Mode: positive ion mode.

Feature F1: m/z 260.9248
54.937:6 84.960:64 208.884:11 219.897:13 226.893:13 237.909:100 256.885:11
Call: Reads as inorganic or metal-containing ion. It comes off at 722 s.

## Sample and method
Acquired on: Q Exactive
Study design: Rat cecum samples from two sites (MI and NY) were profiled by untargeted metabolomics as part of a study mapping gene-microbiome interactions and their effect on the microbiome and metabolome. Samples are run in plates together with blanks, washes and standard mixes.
Run type: blank
Method: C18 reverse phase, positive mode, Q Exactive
Data set: CMI - SEED - Cecum Metabolomics
Accession: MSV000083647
